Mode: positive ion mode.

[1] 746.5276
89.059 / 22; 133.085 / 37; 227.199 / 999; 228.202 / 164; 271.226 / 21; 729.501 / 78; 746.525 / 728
[M+NH4]+ of C36H72O14; probably CCCCCCCCCCCC(=O)OCCOCCOCCOCCOCCOCCOCCOCCOCCOCCOCCOCCO or a near isomer. Likely class: Fatty Acyls. Confidence 0.72. Eluted at 6.3 min.
Structure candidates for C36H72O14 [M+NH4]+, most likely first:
  CCCCCCCCCCCC(=O)OCCOCCOCCOCCOCCOCCOCCOCCOCCOCCOCCOCCO (0.72)
  none of these (0.28)
Peaks:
  m/z 746.525 C36H76NO14+ precursor
  m/z 729.501 C36H73O14+ (loss of NH3)
  m/z 227.199 C14H27O2+

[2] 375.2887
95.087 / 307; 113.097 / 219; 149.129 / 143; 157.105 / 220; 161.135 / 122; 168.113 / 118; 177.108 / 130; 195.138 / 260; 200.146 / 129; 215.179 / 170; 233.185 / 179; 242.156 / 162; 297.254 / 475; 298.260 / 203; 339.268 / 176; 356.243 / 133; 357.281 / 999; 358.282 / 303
Composition C24H39O3+; not identified further. Much of the strong signal is not assigned to this ion. Eluted at 6.3 min.

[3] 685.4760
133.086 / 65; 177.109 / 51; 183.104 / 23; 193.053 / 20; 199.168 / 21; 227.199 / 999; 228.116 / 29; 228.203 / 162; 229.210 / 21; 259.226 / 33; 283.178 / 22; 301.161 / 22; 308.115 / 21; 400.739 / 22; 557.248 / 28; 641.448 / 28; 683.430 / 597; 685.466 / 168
[M+H]+ of C34H68O13; a weak lead is CCCCCCCCCCCC(=O)OCCOCCOCCOCCOCCOCCOCCOCCOCCOCCOCCO or something close to it. Likely class: Fatty Acyls. Confidence 0.56. Eluted at 6.3 min.
Structure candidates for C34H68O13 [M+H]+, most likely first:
  CCCCCCCCCCCC(=O)OCCOCCOCCOCCOCCOCCOCCOCCOCCOCCOCCO (0.56)
  none of these (0.44)
Peaks:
  m/z 685.466 C34H69O13+ precursor
  m/z 227.199 C14H27O2+
  m/z 133.086 C6H13O3+

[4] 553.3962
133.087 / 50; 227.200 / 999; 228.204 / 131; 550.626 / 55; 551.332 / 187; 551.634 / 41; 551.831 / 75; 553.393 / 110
Best ion formula, uncertain: C28H57O10+. Another ion of the same compound would help confirm this. Confidence 0.73. Eluted at 6.3 min.
Peaks:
  m/z 553.393 C28H57O10+ precursor
  m/z 227.200 C14H27O2+
  m/z 133.087 C6H13O3+

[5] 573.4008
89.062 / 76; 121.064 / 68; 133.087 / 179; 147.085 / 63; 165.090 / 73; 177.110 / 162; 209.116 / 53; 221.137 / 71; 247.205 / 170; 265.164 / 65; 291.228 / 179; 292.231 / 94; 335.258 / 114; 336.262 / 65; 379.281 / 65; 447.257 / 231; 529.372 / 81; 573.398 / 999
Ion C31H57O9+, likely [M+H]+ of C31H56O9; structure open. Confidence 0.77. Eluted at 6.5 min.
Structure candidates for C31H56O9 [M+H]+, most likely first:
  CCCCCCC(C)(C)c1ccc(OCCOCCOCCOCCOCCOCCOCCOCCO)cc1 (0.17)
  CCCCCCCCCc1ccc(OCCOCCOCCOCCOCCOCCOCCOCCO)cc1 (0.15)
  none of these (0.68)
Peaks:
  m/z 573.398 C31H57O9+ precursor
  m/z 529.372 C29H53O8+ (loss of C2H4O)
  m/z 447.257 C22H39O9+
  m/z 379.281 C23H39O4+
  m/z 335.258 C21H35O3+
  m/z 291.228 C19H31O2+
  m/z 265.164 C12H25O6+
  m/z 247.205 C17H27O+
  m/z 209.116 C12H17O3+
  m/z 165.090 C10H13O2+
  m/z 121.064 C8H9O+

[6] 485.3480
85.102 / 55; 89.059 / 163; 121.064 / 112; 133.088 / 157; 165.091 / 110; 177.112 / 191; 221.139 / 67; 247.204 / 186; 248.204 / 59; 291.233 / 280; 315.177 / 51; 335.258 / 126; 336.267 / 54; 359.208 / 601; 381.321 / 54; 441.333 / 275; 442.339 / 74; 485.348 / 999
Ion C27H49O7+, likely [M+H]+ of C27H48O7; structure open. Confidence 0.90. Eluted at 6.5 min.
Structure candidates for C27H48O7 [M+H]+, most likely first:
  CCCCCCC(C)(C)c1ccc(OCCOCCOCCOCCOCCOCCO)cc1 (0.26)
  CCCCCCCCCc1ccc(OCCOCCOCCOCCOCCOCCO)cc1 (0.05)
  none of these (0.69)
Peaks:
  m/z 485.348 C27H49O7+ precursor
  m/z 359.208 C18H31O7+
  m/z 335.258 C21H35O3+
  m/z 315.177 C16H27O6+
  m/z 291.233 C19H31O2+
  m/z 247.204 C17H27O+
  m/z 165.091 C10H13O2+
  m/z 121.064 C8H9O+
  m/z 85.102 C6H13+

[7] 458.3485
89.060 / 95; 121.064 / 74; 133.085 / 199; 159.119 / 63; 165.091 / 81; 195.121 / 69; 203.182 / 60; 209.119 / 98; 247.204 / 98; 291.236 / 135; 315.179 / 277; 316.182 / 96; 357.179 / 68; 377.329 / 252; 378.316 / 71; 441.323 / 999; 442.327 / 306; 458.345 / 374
Composition C25H48NO6+; not identified further. This scan alone may not settle the call. Confidence 0.96. Eluted at 6.5 min.
Peaks:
  m/z 458.345 C25H48NO6+ precursor
  m/z 441.323 C25H45O6+ (loss of NH3)
  m/z 315.179 C16H27O6+
  m/z 247.204 C17H27O+
  m/z 209.119 C12H17O3+
  m/z 195.121 C8H19O5+
  m/z 165.091 C10H13O2+
  m/z 121.064 C8H9O+

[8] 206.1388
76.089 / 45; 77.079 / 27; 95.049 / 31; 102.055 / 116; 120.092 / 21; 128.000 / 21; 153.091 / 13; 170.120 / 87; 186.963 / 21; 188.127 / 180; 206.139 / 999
Likely Dexpanthenol, CC(C)(CO)C(O)C(=O)NCCCO (C9H19NO4, [M+H]+). Likely class: Fatty Acyls. Confidence 0.89. Eluted at 6.6 min.
Structure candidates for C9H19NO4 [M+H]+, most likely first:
  Dexpanthenol, CC(C)(CO)C(O)C(=O)NCCCO (0.89)
  none of these (0.11)
Peaks:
  m/z 206.139 C9H20NO4+ precursor
  m/z 188.127 C9H18NO3+ (loss of H2O)
  m/z 153.091 C9H13O2+ (loss of 2 H2O + NH3)
  m/z 102.055 C4H8NO2+ (piece *C(=O)NCCCO)
  m/z 95.049 C6H7O+

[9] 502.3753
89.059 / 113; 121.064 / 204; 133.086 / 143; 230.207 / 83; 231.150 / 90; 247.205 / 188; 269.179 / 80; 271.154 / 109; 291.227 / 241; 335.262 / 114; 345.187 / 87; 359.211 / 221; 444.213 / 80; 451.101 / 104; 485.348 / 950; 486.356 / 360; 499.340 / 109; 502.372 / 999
Ion C27H52NO7+, likely [M+NH4]+ of C27H48O7; structure open. This scan alone may not settle the call. Confidence 0.78. Eluted at 6.6 min.
Structure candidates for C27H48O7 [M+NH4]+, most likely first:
  CCCCCCC(C)(C)c1ccc(OCCOCCOCCOCCOCCOCCO)cc1 (0.36)
  none of these (0.64)
Peaks:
  m/z 502.372 C27H52NO7+ precursor
  m/z 485.348 C27H49O7+ (loss of NH3)
  m/z 345.187 C17H29O7+
  m/z 271.154 C14H23O5+
  m/z 247.205 C17H27O+
  m/z 121.064 C8H9O+

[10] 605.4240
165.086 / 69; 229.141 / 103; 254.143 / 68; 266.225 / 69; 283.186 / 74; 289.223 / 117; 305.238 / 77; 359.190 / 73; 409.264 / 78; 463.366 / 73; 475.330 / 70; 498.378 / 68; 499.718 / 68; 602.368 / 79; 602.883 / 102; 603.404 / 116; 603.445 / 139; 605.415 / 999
Best ion formula, uncertain: C30H62NaO10+. Another ion of the same compound would help confirm this. Eluted at 6.6 min.

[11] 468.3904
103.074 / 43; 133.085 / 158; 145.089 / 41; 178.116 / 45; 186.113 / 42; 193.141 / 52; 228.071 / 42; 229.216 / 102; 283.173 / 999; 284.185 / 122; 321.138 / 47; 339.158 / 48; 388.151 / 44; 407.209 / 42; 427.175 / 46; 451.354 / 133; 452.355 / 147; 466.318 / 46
Ion C24H54NO7+, likely [M+NH4]+ of C24H50O7; structure open. Confidence 0.74. Eluted at 6.6 min.
Structure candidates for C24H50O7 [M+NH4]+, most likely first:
  Hexaethylene glycol monododecyl ether, CCCCCCCCCCCCOCCOCCOCCOCCOCCOCCO (0.45)
  none of these (0.55)
Peaks:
  m/z 452.355 C23H50NO7+ (loss of CH4)
  m/z 283.173 C12H27O7+
  m/z 229.216 C14H29O2+
  m/z 193.141 C9H21O4+
  m/z 186.113 C9H16NO3+
  m/z 103.074 C5H11O2+

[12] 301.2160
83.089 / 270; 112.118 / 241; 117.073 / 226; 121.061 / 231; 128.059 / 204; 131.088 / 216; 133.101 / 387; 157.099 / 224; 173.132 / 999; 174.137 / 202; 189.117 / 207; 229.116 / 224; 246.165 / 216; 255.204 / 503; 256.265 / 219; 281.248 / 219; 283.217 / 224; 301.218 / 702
Best ion formula, uncertain: C20H29O2+. Much of the strong signal is not assigned to this ion. Eluted at 6.6 min.

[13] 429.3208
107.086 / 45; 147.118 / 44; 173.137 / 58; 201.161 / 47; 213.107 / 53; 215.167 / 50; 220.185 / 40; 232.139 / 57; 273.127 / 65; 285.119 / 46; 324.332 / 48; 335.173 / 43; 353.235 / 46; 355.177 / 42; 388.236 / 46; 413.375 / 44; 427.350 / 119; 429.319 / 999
Best ion formula, uncertain: C22H46NaO6+. Another ion of the same compound would help confirm this. Eluted at 6.6 min.

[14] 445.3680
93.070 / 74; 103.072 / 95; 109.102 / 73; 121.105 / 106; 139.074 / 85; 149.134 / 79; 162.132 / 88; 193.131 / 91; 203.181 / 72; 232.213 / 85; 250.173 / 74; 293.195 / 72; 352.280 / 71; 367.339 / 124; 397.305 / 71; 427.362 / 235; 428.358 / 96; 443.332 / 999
Best ion formula, uncertain: C29H49O3+. Much of the strong signal is not assigned to this ion. Eluted at 6.6 min.

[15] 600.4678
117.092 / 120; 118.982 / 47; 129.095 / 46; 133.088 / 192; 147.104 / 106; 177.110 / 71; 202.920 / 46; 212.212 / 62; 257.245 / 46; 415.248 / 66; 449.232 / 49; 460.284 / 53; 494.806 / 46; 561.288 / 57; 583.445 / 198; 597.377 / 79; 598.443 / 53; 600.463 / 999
Composition C30H66NO10+; not identified further. Eluted at 6.7 min.

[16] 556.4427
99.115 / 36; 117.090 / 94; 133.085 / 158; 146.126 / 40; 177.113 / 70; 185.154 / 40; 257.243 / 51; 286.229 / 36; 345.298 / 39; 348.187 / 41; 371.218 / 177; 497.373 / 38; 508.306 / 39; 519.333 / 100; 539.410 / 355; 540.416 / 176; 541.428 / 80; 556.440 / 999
Best ion formula, uncertain: C28H62NO9+. Confidence 0.90. Eluted at 6.7 min.
Peaks:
  m/z 556.440 C28H62NO9+ precursor
  m/z 540.416 C27H58NO9+ (loss of CH4)
  m/z 539.410 C28H59O9+ (loss of NH3)
  m/z 497.373 C25H53O9+ (loss of C3H9N)
  m/z 185.154 C11H21O2+
  m/z 177.113 C8H17O4+
  m/z 133.085 C6H13O3+
  m/z 117.090 C6H13O2+

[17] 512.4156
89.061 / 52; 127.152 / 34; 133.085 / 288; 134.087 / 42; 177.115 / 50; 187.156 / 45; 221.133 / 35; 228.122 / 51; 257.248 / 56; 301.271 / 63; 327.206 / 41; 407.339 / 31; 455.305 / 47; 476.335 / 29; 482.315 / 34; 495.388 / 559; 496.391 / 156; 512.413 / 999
[M+NH4]+ of C26H54O8; a weak lead is Dodecylheptaglycol, CCCCCCCCCCCCOCCOCCOCCOCCOCCOCCOCCO or something close to it. Confidence 0.64. Eluted at 6.7 min.
Structure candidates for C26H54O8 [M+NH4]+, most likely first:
  Dodecylheptaglycol, CCCCCCCCCCCCOCCOCCOCCOCCOCCOCCOCCO (0.64)
  none of these (0.36)
Peaks:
  m/z 512.413 C26H58NO8+ precursor
  m/z 495.388 C26H55O8+ (loss of NH3)
  m/z 257.248 C16H33O2+
  m/z 228.122 C11H18NO4+
  m/z 133.085 C6H13O3+
  m/z 89.061 C4H9O2+

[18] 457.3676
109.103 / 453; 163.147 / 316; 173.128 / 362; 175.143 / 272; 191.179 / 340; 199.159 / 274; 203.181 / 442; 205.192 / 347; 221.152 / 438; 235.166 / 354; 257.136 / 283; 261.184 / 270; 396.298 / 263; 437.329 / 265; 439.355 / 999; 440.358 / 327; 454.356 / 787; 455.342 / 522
Composition C30H49O3+; not identified further. Much of the strong signal is not assigned to this ion. Eluted at 6.7 min.

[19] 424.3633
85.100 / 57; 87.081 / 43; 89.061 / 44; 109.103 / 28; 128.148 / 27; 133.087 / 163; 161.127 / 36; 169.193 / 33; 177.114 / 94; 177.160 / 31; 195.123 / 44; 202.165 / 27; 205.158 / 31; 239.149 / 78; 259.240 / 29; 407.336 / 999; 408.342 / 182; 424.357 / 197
[M+NH4]+ of C22H46O6; probably Laureth-5, CCCCCCCCCCCCOCCOCCOCCOCCOCCO or a near isomer. Confidence 0.83. Eluted at 6.7 min.
Structure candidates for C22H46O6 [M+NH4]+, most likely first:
  Laureth-5, CCCCCCCCCCCCOCCOCCOCCOCCOCCO (0.83)
  none of these (0.17)
Peaks:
  m/z 407.336 C22H47O6+ (loss of NH3)
  m/z 239.149 C10H23O6+
  m/z 195.123 C8H19O5+
  m/z 87.081 C5H11O+
  m/z 85.100 C6H13+

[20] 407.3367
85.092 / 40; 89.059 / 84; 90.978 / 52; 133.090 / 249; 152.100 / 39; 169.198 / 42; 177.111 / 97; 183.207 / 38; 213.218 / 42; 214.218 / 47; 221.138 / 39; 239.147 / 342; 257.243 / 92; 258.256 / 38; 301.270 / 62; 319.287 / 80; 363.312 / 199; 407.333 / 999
[M+H]+ of C22H46O6; probably Laureth-5, CCCCCCCCCCCCOCCOCCOCCOCCOCCO or a near isomer. Likely class: Organooxygen compounds. Confidence 0.74. Eluted at 6.7 min.
Structure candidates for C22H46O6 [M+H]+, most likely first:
  Laureth-5, CCCCCCCCCCCCOCCOCCOCCOCCOCCO (0.43)
  none of these (0.57)
Peaks:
  m/z 407.333 C22H47O6+ precursor
  m/z 363.312 C20H43O5+ (loss of C2H4O)
  m/z 319.287 C18H39O4+ (loss of C4H8O2)
  m/z 239.147 C10H23O6+

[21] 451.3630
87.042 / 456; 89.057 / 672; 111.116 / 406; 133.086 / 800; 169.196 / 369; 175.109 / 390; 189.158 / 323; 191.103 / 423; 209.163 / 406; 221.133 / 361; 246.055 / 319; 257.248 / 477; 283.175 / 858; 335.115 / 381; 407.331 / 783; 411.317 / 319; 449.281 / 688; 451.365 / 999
Best ion formula, uncertain: C24H51O7+. Eluted at 6.7 min.

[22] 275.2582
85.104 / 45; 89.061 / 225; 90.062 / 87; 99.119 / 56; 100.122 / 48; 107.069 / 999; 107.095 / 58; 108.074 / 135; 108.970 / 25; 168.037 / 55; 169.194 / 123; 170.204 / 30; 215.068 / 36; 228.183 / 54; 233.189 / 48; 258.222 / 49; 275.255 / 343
Best ion formula, uncertain: C16H35O3+. This scan alone may not settle the call. Confidence 0.76. Eluted at 6.7 min.
Structure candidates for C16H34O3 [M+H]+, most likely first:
  2-(2-dodecoxyethoxy)ethanol, CCCCCCCCCCCCOCCOCCO (0.24)
  none of these (0.76)
Peaks:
  m/z 275.255 C16H35O3+ precursor
  m/z 169.194 C12H25+
  m/z 107.069 C4H11O3+

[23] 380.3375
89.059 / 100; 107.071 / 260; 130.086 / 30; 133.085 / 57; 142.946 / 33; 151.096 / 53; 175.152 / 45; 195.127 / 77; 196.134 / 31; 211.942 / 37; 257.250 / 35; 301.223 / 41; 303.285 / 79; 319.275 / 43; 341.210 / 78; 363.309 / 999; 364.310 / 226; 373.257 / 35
[M+NH4]+ of C20H42O5; probably 3,6,9,12-Tetraoxatetracosan-1-ol, CCCCCCCCCCCCOCCOCCOCCOCCO or a near isomer. Likely class: Organooxygen compounds. Confidence 0.80. Eluted at 6.7 min.
Structure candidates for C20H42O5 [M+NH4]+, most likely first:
  3,6,9,12-Tetraoxatetracosan-1-ol, CCCCCCCCCCCCOCCOCCOCCOCCO (0.80)
  none of these (0.20)
Peaks:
  m/z 363.309 C20H43O5+ (loss of NH3)
  m/z 151.096 C6H15O4+
  m/z 107.071 C4H11O3+

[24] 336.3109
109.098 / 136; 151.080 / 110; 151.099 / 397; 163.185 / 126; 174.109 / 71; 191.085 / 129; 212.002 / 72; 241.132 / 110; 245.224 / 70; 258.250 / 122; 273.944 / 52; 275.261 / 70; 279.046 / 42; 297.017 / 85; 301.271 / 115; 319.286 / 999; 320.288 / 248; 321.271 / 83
Composition C18H42NO4+; not identified further. This scan alone may not settle the call. Eluted at 6.7 min.

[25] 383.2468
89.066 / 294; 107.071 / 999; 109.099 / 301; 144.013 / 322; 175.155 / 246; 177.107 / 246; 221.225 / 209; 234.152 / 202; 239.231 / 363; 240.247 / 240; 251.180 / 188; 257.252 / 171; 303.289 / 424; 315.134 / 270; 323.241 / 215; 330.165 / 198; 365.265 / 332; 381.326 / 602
Best ion formula, uncertain: C18H39O6S+. This scan alone may not settle the call. Eluted at 6.8 min.

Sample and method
Sample origin: Homo sapiens
Mass spectrometer: maXis
Preparation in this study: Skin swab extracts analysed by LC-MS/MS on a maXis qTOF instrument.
Material: skin swab extract
Data set: skin swabs
Tags: skin swabs, lesions
